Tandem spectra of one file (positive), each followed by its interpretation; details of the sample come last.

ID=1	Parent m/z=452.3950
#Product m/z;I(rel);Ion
435.3684;100.0;C24H51O6+ (NH3 lost)
436.3733;28.7;
133.0858;28.2;
89.0593;24.2;
239.1500;20.0;
452.3932;14.0;C24H54NO6+ (precursor)
285.2817;10.7;
450.4126;7.1;
98.9843;7.0;
85.1022;4.4;
437.3680;4.4;
177.1145;4.3;
329.3049;3.1;
240.1511;2.7;
116.9940;2.5;
83.0859;2.3;
97.1034;2.1;
221.1399;2.0;
END
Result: [M+NH4]+ of C24H50O6; a weak lead is CCCCCCCCCCCCCCOCCOCCOCCOCCOCCO or something close to it. Estimated probability 0.64. tR 443 s.
Candidates for C24H50O6 [M+NH4]+, with the chance of each: CCCCCCCCCCCCCCOCCOCCOCCOCCOCCO, p=0.64; something else, p=0.36

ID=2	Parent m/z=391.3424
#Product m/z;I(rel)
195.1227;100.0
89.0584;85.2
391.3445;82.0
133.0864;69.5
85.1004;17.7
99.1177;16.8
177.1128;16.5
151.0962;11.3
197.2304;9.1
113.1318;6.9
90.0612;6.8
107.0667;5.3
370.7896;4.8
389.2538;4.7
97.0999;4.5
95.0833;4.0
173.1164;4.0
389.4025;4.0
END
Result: By mass alone: 133.0864 C6H13O3+, 113.1318 C8H17+, 85.1004 C6H13+. Commonly read as 133.0864 (polyethylene glycol unit), though other structures fit. No confident formula. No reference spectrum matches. tR 444 s.

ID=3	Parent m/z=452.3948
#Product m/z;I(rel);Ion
435.3686;100.0;C24H51O6+ (NH3 lost)
239.1478;32.1;C10H23O6+
89.0601;27.0;
436.3700;22.5;
450.4110;16.0;
98.9843;15.2;
133.0855;13.6;
285.2787;7.2;
151.0968;5.1;C6H15O4+
85.1018;4.9;C6H13+
437.3688;4.3;
241.2532;4.1;C16H33O+
283.1727;4.1;
134.0883;4.0;
177.1079;3.7;
99.1140;3.6;
433.3552;3.3;
329.2961;2.9;
END
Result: Ion C24H54NO6+, likely [M+NH4]+ of C24H50O6; structure open. A better scan would help confirm this. Estimated probability 0.92. tR 444 s.
Candidates for C24H50O6 [M+NH4]+, with the chance of each: CCCCCCCCCCCCCCOCCOCCOCCOCCOCCO, p=0.47; something else, p=0.53

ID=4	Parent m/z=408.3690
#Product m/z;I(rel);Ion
391.3417;100.0;C22H47O5+ (NH3 lost)
195.1225;28.5;C8H19O5+
89.0596;18.8;
133.0847;15.3;
392.3460;10.9;
85.1001;7.4;C6H13+
177.1123;7.2;
393.3412;4.6;
90.0611;3.9;
197.2243;3.8;
392.3907;2.8;
134.0899;2.7;
285.2722;2.5;
151.0981;2.4;
296.1783;2.1;
END
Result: [M+NH4]+ of C22H46O5; a weak lead is 2-[2-[2-(2-tetradecoxyethoxy)ethoxy]ethoxy]ethanol, CCCCCCCCCCCCCCOCCOCCOCCOCCO or something close to it. Likely class: Organooxygen compounds. Estimated probability 0.61. tR 444 s.
Candidates for C22H46O5 [M+NH4]+, with the chance of each: 2-[2-[2-(2-tetradecoxyethoxy)ethoxy]ethoxy]ethanol, CCCCCCCCCCCCCCOCCOCCOCCOCCO, p=0.61; something else, p=0.39

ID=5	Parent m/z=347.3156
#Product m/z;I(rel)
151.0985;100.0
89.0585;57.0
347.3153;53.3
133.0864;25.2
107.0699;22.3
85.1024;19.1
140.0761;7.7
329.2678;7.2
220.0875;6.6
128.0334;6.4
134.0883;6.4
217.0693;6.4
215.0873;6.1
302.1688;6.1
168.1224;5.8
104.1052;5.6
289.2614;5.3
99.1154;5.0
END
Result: Tentative composition C20H43O4+. A better scan would help confirm this. tR 446 s.

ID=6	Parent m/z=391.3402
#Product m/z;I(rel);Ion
195.1233;100.0;C8H19O5+ (C14H28 lost)
89.0589;51.7;
391.3427;49.0;C22H47O5+ (precursor)
133.0862;47.6;
151.0970;24.0;C6H15O4+
389.3907;17.8;
107.0683;13.6;
387.0477;9.7;
233.2206;8.8;
83.0838;7.6;
85.0993;7.6;
89.0001;7.6;
152.0501;7.2;
363.2299;6.9;
212.1867;6.7;
388.7090;6.5;
389.3477;6.5;
112.1193;6.0;
END
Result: Ion C22H47O5+, likely [M+H]+ of C22H46O5; structure open. A better scan would help confirm this. Estimated probability 0.74. tR 446 s.
Candidates for C22H46O5 [M+H]+, with the chance of each: 2-[2-[2-(2-tetradecoxyethoxy)ethoxy]ethoxy]ethanol, CCCCCCCCCCCCCCOCCOCCOCCOCCO, p=0.33; 2-[2-[2-(2-tetradecan-6-yloxyethoxy)ethoxy]ethoxy]ethanol, CCCCCCCCC(CCCCC)OCCOCCOCCOCCO, p=0.04; something else, p=0.63

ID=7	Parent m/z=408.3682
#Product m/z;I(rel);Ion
391.3409;100.0;C22H47O5+ (NH3 lost)
89.0592;29.5;
392.3413;29.1;
195.1220;25.6;C8H19O5+
133.0842;14.9;
151.0980;9.9;
87.0459;9.3;
406.4105;8.6;
177.1107;7.5;
184.0762;7.3;
277.1283;7.3;
241.2523;6.7;
282.8391;6.5;
149.0402;6.0;
285.2855;5.8;
155.1774;5.6;
347.3088;5.6;
126.1378;5.2;
END
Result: Tentative composition C22H50NO5+. A better scan would help confirm this. Estimated probability 0.72. tR 446 s.
Candidates for C22H46O5 [M+NH4]+, with the chance of each: 2-[2-[2-(2-tetradecoxyethoxy)ethoxy]ethoxy]ethanol, CCCCCCCCCCCCCCOCCOCCOCCOCCO, p=0.24; something else, p=0.76

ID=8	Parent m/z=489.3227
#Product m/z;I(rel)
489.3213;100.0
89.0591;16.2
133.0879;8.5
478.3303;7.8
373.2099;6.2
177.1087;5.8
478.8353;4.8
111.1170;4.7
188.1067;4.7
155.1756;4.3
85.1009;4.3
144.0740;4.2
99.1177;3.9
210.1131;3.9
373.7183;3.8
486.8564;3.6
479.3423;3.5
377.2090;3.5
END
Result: By mass alone: 111.1170 C8H15+, 89.0591 C4H9O2+, 85.1009 C6H13+. Commonly read as 89.0591 (polyethylene glycol unit), though other structures fit. No confident formula. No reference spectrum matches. tR 446 s.

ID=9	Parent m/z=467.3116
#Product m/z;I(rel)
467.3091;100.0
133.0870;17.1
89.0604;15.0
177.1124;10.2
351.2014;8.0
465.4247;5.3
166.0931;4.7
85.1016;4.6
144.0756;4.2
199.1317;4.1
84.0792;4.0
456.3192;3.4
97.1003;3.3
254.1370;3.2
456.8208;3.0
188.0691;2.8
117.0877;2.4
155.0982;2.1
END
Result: By mass alone: 144.0756 C5H10N3O2+, 97.1003 C7H13+, 89.0604 C4H9O2+, 85.1016 C6H13+. Commonly read as 89.0604 (polyethylene glycol unit), though other structures fit. No confident formula. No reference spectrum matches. tR 447 s.

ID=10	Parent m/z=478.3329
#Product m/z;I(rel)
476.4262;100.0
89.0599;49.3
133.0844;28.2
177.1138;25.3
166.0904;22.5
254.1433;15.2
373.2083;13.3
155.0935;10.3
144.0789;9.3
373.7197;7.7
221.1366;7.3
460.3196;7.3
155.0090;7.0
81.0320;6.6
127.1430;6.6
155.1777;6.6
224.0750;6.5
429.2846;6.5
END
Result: By mass alone: 89.0599 C4H9O2+. Commonly read as 89.0599 (polyethylene glycol unit), though other structures fit. No confident formula. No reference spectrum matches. tR 448 s.

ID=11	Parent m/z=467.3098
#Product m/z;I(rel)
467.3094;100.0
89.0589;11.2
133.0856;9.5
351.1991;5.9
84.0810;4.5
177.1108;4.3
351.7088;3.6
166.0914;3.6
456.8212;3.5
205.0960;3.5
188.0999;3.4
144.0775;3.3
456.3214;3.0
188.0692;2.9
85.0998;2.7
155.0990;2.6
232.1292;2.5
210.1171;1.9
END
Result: By mass alone: 89.0589 C4H9O2+, 84.0810 C5H10N+. Commonly read as 89.0589 (polyethylene glycol unit), 84.0810 (lysine or pipecolate immonium), though other structures fit. No confident formula. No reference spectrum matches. tR 448 s.

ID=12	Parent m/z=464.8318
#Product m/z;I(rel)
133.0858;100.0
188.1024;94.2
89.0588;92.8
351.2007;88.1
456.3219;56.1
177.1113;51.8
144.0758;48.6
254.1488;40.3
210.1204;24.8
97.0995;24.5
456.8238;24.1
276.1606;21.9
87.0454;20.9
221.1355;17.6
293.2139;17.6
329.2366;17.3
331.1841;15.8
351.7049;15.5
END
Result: By mass alone: 144.0758 C5H10N3O2+, 89.0588 C4H9O2+. Commonly read as 89.0588 (polyethylene glycol unit), though other structures fit. No confident formula. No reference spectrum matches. tR 448 s.

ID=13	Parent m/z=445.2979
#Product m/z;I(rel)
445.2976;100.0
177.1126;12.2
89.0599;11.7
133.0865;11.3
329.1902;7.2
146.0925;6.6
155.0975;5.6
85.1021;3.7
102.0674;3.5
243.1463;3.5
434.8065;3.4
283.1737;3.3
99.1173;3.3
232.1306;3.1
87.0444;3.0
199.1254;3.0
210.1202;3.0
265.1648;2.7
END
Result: By mass alone: 133.0865 C6H13O3+, 99.1173 C7H15+, 89.0599 C4H9O2+, 87.0444 C4H7O2+. Commonly read as 133.0865 (polyethylene glycol unit), 89.0599 (polyethylene glycol unit), though other structures fit. No confident formula. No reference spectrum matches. tR 449 s.

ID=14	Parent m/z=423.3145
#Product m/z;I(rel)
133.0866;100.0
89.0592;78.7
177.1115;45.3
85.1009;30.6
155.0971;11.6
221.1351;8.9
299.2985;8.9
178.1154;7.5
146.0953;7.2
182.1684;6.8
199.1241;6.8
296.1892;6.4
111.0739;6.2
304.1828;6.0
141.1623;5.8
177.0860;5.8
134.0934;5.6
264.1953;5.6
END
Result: By mass alone: 146.0953 C10H12N+, 133.0866 C6H13O3+, 89.0592 C4H9O2+, 85.1009 C6H13+. Commonly read as 133.0866 (polyethylene glycol unit), 89.0592 (polyethylene glycol unit), though other structures fit. No confident formula. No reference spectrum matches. tR 449 s.

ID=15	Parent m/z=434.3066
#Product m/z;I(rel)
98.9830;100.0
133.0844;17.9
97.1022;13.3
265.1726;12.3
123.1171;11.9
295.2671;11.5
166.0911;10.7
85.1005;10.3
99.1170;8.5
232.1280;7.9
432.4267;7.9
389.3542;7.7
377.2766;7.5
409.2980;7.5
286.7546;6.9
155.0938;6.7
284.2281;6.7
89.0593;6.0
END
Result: By mass alone: 123.1171 C9H15+, 99.1170 C7H15+, 89.0593 C4H9O2+, 85.1005 C6H13+. No confident formula. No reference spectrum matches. tR 450 s.

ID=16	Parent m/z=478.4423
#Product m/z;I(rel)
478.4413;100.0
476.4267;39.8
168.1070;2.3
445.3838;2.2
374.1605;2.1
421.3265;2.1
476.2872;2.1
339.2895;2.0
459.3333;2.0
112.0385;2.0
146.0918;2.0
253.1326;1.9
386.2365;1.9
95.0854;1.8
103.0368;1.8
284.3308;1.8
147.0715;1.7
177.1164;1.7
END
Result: Candidate ion formulas, none certain: C34H56N+ (score 0.34, explains 32%). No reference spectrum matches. tR 452 s.

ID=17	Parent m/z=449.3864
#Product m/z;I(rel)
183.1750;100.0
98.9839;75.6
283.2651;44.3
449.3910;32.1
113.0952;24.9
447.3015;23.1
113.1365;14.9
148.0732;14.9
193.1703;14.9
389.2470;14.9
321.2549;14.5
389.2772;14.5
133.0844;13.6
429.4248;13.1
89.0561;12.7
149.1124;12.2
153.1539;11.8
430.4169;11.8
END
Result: Tentative composition C25H53O6+. A better scan would help confirm this. Much of the strong signal is not assigned to this ion. tR 453 s.

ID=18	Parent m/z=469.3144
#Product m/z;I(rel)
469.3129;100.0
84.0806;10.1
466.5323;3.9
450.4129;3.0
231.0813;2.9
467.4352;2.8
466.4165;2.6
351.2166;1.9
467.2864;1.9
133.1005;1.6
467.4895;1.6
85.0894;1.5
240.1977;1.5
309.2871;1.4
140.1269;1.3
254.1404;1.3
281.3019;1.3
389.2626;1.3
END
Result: By mass alone: 133.1005 C10H13+, 84.0806 C5H10N+. Commonly read as 84.0806 (lysine or pipecolate immonium), though other structures fit. No confident formula. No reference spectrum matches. tR 454 s.

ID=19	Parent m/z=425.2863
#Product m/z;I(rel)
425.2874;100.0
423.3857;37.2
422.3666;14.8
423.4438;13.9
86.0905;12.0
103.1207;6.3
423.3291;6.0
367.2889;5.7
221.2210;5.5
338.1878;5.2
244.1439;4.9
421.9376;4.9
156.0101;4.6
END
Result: Tentative composition C22H42NaO6+. A better scan would help confirm this. tR 454 s.

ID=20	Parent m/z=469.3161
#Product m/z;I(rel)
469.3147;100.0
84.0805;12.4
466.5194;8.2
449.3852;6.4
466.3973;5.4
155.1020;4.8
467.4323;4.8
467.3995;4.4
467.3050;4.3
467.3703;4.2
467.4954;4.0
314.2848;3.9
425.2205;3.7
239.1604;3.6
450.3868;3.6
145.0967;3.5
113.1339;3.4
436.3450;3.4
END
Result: By mass alone: 145.0967 C6H13N2O2+, 84.0805 C5H10N+. Commonly read as 84.0805 (lysine or pipecolate immonium), though other structures fit. No confident formula. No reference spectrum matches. tR 455 s.

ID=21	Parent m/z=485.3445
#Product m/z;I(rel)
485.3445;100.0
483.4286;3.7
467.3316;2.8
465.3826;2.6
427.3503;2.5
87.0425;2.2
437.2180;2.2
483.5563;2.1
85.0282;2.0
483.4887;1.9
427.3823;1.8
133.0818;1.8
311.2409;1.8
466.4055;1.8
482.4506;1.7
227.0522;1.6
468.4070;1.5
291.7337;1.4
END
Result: Tentative composition C25H50NaO7+. tR 455 s.

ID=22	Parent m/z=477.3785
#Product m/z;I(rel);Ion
283.2628;100.0;C18H35O2+ (C8H18O5 lost)
284.2657;21.4;
475.4151;5.8;
324.2688;2.3;
343.3347;2.2;
463.3544;2.2;
475.3523;2.2;
285.2735;2.2;
END
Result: Tentative composition C26H53O7+. This ion alone may not settle the call. Estimated probability 0.81. tR 458 s.

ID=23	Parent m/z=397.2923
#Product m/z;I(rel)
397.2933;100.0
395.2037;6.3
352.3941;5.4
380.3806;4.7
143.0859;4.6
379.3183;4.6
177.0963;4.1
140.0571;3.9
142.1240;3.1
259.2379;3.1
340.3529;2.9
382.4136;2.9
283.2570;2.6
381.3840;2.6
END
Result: Tentative composition C21H42NaO5+. This ion alone may not settle the call. tR 458 s.

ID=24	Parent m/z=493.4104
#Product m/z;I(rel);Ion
283.2634;100.0;
89.0593;75.7;
493.4101;66.1;C27H57O7+ (precursor)
133.0853;48.6;
283.1737;47.6;C12H27O7+
177.1125;29.1;
284.2663;19.1;
299.2943;15.2;C19H39O2+ (C8H18O5 lost)
85.0994;14.9;
477.3826;11.6;
134.0883;8.0;
155.1788;6.5;C11H23+
141.1608;6.2;
195.1195;6.1;
221.1376;6.1;
211.2397;5.5;
83.0815;5.2;
212.2468;4.7;
END
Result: Ion C27H57O7+, likely [M+H]+ of C27H56O7; structure open. A better scan would help confirm this. Estimated probability 0.93. tR 460 s.
Candidates for C27H56O7 [M+H]+, with the chance of each: CCCCCCCCCCCCCCCOCCOCCOCCOCCOCCOCCO, p=0.41; CC(C)CCCC(C)CCCC(C)CCOCCOCCOCCOCCOCCOCCO, p=0.03; something else, p=0.56

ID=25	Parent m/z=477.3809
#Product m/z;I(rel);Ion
283.2642;100.0;C18H35O2+ (C8H18O5 lost)
284.2644;20.5;
477.3756;6.4;C26H53O7+ (precursor)
98.9844;4.4;
133.0863;3.4;
474.3396;3.0;
200.1412;2.6;
89.0603;2.3;
475.4121;2.2;
363.2102;2.1;
163.1355;2.0;
END
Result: [M+H]+ of C26H52O7; a weak lead is CCCCCCCCCCCCCCCC(=O)OCCOCCOCCOCCOCCO or something close to it. Estimated probability 0.65. tR 460 s.
Candidates for C26H52O7 [M+H]+, with the chance of each: CCCCCCCCCCCCCCCC(=O)OCCOCCOCCOCCOCCO, p=0.65; something else, p=0.35

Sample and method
Source: Homo sapiens
MS platform: maXis
Study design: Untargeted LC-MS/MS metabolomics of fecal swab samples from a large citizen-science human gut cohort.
Material: feces
Extract: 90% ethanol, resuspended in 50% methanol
Clinical group: unhealthy (not otherwise specified)
Data set: AmericanGut3K dataset
MassIVE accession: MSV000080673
